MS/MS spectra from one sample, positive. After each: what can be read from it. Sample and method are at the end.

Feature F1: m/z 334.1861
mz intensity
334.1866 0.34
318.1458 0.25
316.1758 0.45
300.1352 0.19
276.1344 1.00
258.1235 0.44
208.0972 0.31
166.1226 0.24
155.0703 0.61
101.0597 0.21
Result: Tentative composition C15H28NO7+. The call may need more than this one scan. Estimated probability 0.63. Eluted at 1.3 min.
Peaks: 101.0597 = C5H9O2+ | 155.0703 = C8H11O3+ | 166.1226 = C10H16NO+ | 316.1758 = C15H26NO6+ (loss of H2O) | 334.1866 = precursor

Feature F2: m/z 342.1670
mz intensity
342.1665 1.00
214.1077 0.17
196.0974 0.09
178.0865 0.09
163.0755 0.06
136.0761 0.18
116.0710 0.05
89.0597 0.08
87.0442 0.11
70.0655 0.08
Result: Small ions: 136.0761 C8H10NO+, 116.0710 C5H10NO2+, 89.0597 C4H9O2+, 87.0442 C4H7O2+, 70.0655 C4H8N+. Often a marker: 136.0761 (tyrosine immonium), 89.0597 (polyethylene glycol unit), 70.0655 (proline immonium); isomers are possible. No formula scored well. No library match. Eluted at 1.5 min.

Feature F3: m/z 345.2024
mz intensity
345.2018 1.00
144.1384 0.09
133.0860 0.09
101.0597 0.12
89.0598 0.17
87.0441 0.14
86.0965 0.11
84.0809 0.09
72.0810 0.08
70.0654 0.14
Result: Tentative composition C16H29N2O6+. Another ion of the same compound would help confirm this. Estimated probability 0.66. Eluted at 1.6 min.
Peaks: 70.0654 = C4H8N+ | 72.0810 = C4H10N+ | 84.0809 = C5H10N+ | 86.0965 = C5H12N+ | 87.0441 = C4H7O2+ | 89.0598 = C4H9O2+ | 101.0597 = C5H9O2+ | 133.0860 = C6H13O3+ | 144.1384 = C8H18NO+ | 345.2018 = precursor

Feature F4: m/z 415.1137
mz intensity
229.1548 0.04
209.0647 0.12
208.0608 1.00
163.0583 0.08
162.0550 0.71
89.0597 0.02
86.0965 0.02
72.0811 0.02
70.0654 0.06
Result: Tentative composition C20H19N2O8+. Estimated probability 0.71. Eluted at 1.9 min.
Peaks: 70.0654 = C4H8N+ | 162.0550 = C9H8NO2+ | 208.0608 = C10H10NO4+

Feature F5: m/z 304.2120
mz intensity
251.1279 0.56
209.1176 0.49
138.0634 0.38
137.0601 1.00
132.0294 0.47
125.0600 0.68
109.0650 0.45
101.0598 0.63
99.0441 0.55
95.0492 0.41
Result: A weak lead: CAR 8:0;O, C15H29NO5, [M+H]+. This scan alone may not settle the call. Estimated probability 0.68. Eluted at 2.1 min.
Peaks: 95.0492 = C6H7O+ | 99.0441 = C5H7O2+ | 101.0598 = C5H9O2+ | 109.0650 = C7H9O+ | 125.0600 = C7H9O2+ | 132.0294 = C4H6NO4+ | 137.0601 = C8H9O2+ | 209.1176 = C12H17O3+ (loss of C3H13NO2)

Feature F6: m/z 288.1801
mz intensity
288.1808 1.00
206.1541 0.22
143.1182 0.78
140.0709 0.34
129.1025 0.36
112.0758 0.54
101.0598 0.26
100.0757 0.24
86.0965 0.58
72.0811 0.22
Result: C14H26NO5+; most likely C14H25NO5 as [M+H]+. No structure assigned. This scan alone may not settle the call. Estimated probability 0.78. Eluted at 2.1 min.
Peaks: 72.0811 = C4H10N+ | 86.0965 = C5H12N+ | 100.0757 = C5H10NO+ | 101.0598 = C5H9O2+ | 112.0758 = C6H10NO+ | 140.0709 = C7H10NO2+ | 206.1541 = C13H20NO+ (loss of CH6O4) | 288.1808 = precursor

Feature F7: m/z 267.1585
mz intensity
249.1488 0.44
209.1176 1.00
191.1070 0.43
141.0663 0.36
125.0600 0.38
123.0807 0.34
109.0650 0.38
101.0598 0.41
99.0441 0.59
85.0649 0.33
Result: Losses from the precursor: H2O to 249.1488. Small ions: 125.0600 C7H9O2+, 123.0807 C8H11O+, 109.0650 C7H9O+, 101.0598 C5H9O2+, 99.0441 C5H7O2+, 85.0649 C5H9O+. No formula scored well. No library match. Eluted at 2.1 min.

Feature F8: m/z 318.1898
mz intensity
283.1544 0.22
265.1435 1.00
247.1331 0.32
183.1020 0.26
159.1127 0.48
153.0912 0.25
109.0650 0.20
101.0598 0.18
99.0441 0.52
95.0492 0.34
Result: Small ions: 159.1127 C7H15N2O2+, 153.0912 C9H13O2+, 109.0650 C7H9O+, 101.0598 C5H9O2+, 99.0441 C5H7O2+, 95.0492 C6H7O+. No formula scored well. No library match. Eluted at 2.2 min.

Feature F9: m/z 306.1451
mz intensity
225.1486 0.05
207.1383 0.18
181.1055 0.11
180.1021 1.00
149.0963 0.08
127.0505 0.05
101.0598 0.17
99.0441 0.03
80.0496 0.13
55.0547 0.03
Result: Tentative composition C15H20N3O4+. Estimated probability 0.59. Eluted at 2.4 min.
Peaks: 80.0496 = C5H6N+ | 101.0598 = C5H9O2+ | 127.0505 = C5H7N2O2+ | 149.0963 = C10H13O+ | 180.1021 = C10H14NO2+ | 207.1383 = C13H19O2+ (loss of C2HN3O2)
Possible structures for C15H19N3O4 [M+H]+ (probability): Cc1cn(C2CC(Cn3cccc3)C(CO)O2)c(=O)[nH]c1=O (in silico) 12% | other 88%

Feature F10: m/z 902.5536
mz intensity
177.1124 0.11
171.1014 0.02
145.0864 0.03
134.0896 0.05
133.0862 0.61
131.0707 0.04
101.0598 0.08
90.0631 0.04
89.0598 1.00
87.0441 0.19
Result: Tentative composition C39H84NO21+. Estimated probability 0.61. Eluted at 3.0 min.
Peaks: 87.0441 = C4H7O2+ | 89.0598 = C4H9O2+ | 101.0598 = C5H9O2+ | 133.0862 = C6H13O3+ | 177.1124 = C8H17O4+

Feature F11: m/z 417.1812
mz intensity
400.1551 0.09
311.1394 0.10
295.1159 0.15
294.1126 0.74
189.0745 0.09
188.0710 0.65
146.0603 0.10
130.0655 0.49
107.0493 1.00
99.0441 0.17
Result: C25H25N2O4+; most likely C25H24N2O4 as [M+H]+. No structure assigned. Estimated probability 0.76. Eluted at 3.3 min.
Peaks: 99.0441 = C5H7O2+ | 107.0493 = C7H7O+ | 130.0655 = C9H8N+ | 146.0603 = C9H8NO+ | 188.0710 = C11H10NO2+ | 294.1126 = C18H16NO3+ | 311.1394 = C18H19N2O3+ | 400.1551 = C25H22NO4+ (loss of NH3)

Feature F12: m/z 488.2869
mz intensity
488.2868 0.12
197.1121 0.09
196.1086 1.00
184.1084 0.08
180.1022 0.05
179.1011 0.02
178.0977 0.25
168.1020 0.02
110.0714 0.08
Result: Small ions: 110.0714 C5H8N3+. Ranked ion formulas (unconfirmed): C25H38N5O5+ (100% of fragment height). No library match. Eluted at 3.3 min.

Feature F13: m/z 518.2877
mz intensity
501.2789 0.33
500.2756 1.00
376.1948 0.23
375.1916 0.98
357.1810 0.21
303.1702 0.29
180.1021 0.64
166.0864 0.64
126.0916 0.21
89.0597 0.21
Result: Small ions: 126.0916 C7H12NO+, 89.0597 C4H9O2+. Often a marker: 89.0597 (polyethylene glycol unit); isomers are possible. Ranked ion formulas (unconfirmed): C27H40N3O7+ (82% of fragment height). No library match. Eluted at 3.3 min.

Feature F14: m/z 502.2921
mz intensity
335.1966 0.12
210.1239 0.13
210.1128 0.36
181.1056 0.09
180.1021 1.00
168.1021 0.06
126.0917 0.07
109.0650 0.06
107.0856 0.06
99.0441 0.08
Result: Small ions: 168.1021 C9H14NO2+, 126.0917 C7H12NO+, 109.0650 C7H9O+, 107.0856 C8H11+, 99.0441 C5H7O2+. Ranked ion formulas (unconfirmed): C27H40N3O6+ (100% of fragment height). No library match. Eluted at 3.4 min.

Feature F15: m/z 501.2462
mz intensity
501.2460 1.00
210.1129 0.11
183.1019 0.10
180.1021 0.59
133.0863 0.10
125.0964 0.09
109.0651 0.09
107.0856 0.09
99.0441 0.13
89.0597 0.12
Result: Tentative composition C26H38NaO8+. Another ion of the same compound would help confirm this. Estimated probability 0.68. Eluted at 3.6 min.
Peaks: 89.0597 = C4H9O2+ | 99.0441 = C5H7O2+ | 107.0856 = C8H11+ | 109.0651 = C7H9O+ | 125.0964 = C8H13O+ | 133.0863 = C6H13O3+ | 183.1019 = C10H15O3+ | 501.2460 = precursor

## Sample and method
Organism or sample type: Homo sapiens
Mass spectrometer: Q Exactive
Study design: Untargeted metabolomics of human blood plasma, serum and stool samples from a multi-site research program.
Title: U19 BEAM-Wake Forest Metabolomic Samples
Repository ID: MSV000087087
